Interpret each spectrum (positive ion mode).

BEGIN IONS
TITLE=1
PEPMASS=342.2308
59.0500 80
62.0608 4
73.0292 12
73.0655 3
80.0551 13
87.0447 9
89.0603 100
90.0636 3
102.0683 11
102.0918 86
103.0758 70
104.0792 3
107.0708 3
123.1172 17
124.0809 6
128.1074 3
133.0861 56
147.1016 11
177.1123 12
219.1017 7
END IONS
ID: Small ions: 123.1172 C9H15+, 103.0758 C5H11O2+, 102.0918 C5H12NO+, 89.0603 C4H9O2+, 87.0447 C4H7O2+, 73.0292 C3H5O2+, 59.0500 C3H7O+. Commonly read as 89.0603 (polyethylene glycol unit), though other structures fit. RT = 9.4 min

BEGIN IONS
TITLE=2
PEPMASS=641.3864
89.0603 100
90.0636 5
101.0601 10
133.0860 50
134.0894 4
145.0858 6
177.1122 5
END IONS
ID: Small ions: 101.0601 C5H9O2+, 89.0603 C4H9O2+. Commonly read as 89.0603 (polyethylene glycol unit), though other structures fit. Ranked ion formulas (unconfirmed): C29H57N2O13+, score 0.11. RT = 9.4 min

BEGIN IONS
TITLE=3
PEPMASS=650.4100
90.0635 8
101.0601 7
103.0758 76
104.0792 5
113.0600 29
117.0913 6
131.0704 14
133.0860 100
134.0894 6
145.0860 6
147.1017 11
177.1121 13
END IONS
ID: Small ions: 103.0758 C5H11O2+, 101.0601 C5H9O2+. Ranked ion formulas (unconfirmed): C30H61NNaO12+, score 0.17; C32H60NO12+, score 0.12. RT = 9.4 min

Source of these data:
Sample origin: Theonella swinhoei
Mass spectrometer: Q Exactive
Strain: yellow chemotype
Data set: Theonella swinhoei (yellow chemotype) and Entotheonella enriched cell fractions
